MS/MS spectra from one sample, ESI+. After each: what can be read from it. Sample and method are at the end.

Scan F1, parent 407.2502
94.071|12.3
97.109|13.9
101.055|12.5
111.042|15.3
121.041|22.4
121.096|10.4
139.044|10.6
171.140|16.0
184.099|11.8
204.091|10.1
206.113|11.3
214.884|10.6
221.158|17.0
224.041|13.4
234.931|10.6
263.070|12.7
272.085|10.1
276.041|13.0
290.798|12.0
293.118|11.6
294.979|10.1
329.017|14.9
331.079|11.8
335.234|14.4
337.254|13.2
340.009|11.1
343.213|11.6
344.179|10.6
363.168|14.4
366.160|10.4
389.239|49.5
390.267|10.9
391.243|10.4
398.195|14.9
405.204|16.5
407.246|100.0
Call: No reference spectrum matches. No confident formula. Losses from the precursor: H2O to 389.239. Small ions: 171.140 C10H19O2+, 121.096 C4H13N2O2+. RT = 5.1 min

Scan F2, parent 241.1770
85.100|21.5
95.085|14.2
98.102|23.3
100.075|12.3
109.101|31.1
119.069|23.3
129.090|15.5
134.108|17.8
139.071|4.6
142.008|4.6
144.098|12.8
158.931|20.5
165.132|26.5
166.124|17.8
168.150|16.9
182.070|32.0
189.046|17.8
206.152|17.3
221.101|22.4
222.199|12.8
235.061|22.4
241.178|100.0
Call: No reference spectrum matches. No confident formula. Small ions: 85.100 C6H13+. RT = 5.6 min

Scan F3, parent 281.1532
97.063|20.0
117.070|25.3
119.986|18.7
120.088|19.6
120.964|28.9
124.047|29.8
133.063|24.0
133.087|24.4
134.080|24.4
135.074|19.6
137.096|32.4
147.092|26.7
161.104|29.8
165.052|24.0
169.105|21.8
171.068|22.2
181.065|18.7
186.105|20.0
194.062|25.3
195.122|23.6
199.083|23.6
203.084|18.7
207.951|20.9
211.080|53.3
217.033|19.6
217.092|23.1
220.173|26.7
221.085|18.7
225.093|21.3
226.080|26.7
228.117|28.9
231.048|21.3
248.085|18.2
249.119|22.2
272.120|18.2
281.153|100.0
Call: Ion formula probably C19H21O2+. A better scan would help confirm this. Some main peaks are unassigned, so the spectrum may be mixed. RT = 3.7 min

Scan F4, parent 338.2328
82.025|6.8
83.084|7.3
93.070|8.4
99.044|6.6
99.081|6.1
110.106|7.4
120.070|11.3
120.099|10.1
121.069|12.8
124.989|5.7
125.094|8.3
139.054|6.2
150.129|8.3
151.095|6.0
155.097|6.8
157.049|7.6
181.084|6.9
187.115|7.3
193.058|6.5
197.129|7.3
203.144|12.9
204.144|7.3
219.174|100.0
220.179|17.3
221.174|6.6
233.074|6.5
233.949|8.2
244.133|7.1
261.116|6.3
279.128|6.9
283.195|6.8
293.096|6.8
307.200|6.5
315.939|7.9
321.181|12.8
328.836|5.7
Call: Ion formula probably C19H32NO4+. RT = 3.9 min.
Peaks: 93.070 C7H9+ | 99.044 C5H7O2+ | 99.081 C6H11O+ | 139.054 C11H7+ | 150.129 C10H16N+ | 157.049 C7H9O4+ | 203.144 C14H19O+ | 219.174 C15H23O+ | 221.174 C11H25O4+

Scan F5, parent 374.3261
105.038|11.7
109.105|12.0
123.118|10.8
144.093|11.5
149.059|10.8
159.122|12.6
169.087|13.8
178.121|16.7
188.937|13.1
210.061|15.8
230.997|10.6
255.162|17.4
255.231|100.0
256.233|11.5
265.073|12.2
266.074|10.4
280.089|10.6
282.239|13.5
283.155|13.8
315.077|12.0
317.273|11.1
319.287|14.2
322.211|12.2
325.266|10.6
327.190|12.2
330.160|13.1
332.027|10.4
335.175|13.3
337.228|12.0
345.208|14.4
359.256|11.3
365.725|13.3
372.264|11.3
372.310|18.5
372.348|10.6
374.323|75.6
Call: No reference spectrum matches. Tentative formulas, best first: C21H44NO4+, score 0.13. Small ions: 123.118 C9H15+. RT = 5.7 min

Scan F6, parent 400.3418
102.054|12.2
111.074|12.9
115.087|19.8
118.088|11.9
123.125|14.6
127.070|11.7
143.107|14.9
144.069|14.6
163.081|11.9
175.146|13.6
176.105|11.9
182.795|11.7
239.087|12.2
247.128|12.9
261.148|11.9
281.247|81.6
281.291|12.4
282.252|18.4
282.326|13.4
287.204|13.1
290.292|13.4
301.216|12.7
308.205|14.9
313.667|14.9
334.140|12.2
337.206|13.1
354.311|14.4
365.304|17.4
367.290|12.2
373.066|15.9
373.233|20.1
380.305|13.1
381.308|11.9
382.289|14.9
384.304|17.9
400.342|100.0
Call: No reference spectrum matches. No confident formula. Losses from the precursor: H2O + NH3 to 365.304. Small ions: 115.087 C5H11N2O+, 102.054 C4H8NO2+. RT = 5.8 min

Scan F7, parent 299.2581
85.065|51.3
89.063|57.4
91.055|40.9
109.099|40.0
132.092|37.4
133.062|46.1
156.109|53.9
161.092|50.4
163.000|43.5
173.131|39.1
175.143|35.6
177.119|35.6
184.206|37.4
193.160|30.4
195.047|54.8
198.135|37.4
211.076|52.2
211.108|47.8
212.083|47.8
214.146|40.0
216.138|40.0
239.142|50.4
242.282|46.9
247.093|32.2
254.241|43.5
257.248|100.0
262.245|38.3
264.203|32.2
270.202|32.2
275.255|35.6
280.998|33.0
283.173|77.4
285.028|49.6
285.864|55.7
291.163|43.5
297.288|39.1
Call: Ion formula probably C18H35O3+. Some main peaks are unassigned, so the spectrum may be mixed. RT = 5.7 min

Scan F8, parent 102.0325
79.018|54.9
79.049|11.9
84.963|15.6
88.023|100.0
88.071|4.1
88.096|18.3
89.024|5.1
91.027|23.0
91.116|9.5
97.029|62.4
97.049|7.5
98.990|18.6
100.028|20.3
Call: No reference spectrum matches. No confident formula. Small ions: 89.024 C3H5O3+. RT = 3.9 min

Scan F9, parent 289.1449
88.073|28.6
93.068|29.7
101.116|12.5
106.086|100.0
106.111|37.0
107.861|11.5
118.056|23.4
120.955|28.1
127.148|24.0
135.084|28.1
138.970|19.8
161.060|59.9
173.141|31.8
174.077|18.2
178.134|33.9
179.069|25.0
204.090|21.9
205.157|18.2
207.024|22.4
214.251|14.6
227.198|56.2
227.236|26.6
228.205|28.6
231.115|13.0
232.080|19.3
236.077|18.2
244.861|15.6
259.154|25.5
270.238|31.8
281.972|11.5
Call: Ion formula probably C17H21O4+. Some main peaks are unassigned, so the spectrum may be mixed. RT = 5.4 min

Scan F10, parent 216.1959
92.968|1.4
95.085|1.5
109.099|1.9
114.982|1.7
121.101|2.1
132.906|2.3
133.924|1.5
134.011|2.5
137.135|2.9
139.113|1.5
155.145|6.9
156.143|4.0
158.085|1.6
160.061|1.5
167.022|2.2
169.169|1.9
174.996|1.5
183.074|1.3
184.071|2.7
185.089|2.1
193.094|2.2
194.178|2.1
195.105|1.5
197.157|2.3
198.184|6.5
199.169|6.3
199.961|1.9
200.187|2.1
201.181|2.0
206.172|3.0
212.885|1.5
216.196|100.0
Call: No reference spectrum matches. Tentative formulas, best first: C12H26NO2+, score 0.42. Losses from the precursor: NH3 to 199.169, H2O to 198.184. Small ions: 169.169 C10H21N2+, 155.145 C10H19O+. RT = 4.7 min

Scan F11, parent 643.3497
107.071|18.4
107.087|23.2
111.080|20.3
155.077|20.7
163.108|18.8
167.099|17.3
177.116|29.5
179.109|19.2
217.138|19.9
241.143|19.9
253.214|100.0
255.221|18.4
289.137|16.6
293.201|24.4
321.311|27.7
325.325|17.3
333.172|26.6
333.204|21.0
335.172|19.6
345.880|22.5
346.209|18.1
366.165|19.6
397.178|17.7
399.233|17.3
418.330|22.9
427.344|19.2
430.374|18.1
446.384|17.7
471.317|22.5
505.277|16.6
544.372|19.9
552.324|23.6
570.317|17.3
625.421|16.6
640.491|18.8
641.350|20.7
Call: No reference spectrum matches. No confident formula. Small ions: 107.087 C8H11+, 107.071 C4H11O3+. RT = 6.0 min

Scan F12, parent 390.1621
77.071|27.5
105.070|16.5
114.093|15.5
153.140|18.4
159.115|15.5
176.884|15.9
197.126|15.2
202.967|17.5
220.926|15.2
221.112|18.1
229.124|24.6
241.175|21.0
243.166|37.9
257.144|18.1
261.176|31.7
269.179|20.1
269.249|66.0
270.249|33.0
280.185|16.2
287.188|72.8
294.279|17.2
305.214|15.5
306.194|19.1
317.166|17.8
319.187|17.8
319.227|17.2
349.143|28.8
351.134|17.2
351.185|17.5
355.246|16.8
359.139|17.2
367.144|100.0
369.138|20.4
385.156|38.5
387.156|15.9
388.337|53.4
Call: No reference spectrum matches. No confident formula. Small ions: 153.140 C9H17N2+, 114.093 C6H12NO+, 105.070 C8H9+, 77.071 C2H9N2O+. RT = 5.9 min

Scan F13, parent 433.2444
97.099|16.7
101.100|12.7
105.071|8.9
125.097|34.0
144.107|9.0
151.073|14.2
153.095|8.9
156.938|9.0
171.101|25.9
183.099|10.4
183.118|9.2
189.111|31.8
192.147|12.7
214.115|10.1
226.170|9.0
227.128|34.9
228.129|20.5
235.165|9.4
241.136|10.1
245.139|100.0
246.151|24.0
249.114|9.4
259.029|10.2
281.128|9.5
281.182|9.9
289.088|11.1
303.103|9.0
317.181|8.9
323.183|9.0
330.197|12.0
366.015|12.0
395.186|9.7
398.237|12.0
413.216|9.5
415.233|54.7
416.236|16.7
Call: Ion formula probably C21H37O9+. RT = 4.4 min.
Peaks: 105.071 C8H9+ | 125.097 C8H13O+ | 171.101 C9H15O3+ | 183.118 C14H15+ | 227.128 C12H19O4+ | 245.139 C12H21O5+ | 415.233 C21H35O8+

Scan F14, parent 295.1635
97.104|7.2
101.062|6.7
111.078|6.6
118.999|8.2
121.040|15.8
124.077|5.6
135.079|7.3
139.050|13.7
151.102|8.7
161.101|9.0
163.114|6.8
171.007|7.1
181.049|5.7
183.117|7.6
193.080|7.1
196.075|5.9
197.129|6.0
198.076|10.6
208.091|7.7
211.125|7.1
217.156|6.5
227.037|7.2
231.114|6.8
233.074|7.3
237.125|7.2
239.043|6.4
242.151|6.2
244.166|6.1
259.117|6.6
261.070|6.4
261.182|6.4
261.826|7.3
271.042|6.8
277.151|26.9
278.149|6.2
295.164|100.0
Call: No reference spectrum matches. No confident formula. Losses from the precursor: H2O to 277.151. Small ions: 124.077 C7H10NO+. RT = 3.3 min

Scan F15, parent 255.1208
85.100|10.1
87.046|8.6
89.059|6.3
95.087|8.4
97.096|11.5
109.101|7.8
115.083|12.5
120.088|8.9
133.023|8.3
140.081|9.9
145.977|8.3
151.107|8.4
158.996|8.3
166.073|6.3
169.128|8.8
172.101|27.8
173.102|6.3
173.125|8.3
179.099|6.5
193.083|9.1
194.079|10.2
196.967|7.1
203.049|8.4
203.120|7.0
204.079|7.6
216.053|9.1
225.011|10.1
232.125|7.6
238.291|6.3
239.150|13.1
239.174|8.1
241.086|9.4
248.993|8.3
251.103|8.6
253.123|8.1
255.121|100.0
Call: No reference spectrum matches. No confident formula. Small ions: 151.107 C5H15N2O3+, 95.087 C7H11+, 89.059 C4H9O2+, 85.100 C6H13+. Possible markers: 89.059 (polyethylene glycol unit). RT = 3.3 min

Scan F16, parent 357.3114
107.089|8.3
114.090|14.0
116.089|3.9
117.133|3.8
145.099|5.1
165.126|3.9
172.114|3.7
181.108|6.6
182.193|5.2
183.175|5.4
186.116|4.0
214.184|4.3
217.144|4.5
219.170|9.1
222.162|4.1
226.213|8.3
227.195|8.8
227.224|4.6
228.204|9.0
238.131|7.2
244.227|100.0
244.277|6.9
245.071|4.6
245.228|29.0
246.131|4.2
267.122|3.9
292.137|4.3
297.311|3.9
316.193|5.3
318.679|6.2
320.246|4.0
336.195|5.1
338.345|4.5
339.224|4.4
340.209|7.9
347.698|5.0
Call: Ion formula probably C20H41N2O3+. RT = 5.5 min.
Peaks: 183.175 C12H23O+ | 219.170 C10H23N2O3+ | 244.227 C14H30NO2+

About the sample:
Sample origin: Homo sapiens
MS platform: maXis
Preparation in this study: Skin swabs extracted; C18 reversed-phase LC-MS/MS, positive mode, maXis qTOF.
Sample: method: C18 reversed-phase, positive mode, maXis; material: skin swab
Project: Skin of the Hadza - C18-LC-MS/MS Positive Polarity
Tags: food, honey, plants, environment
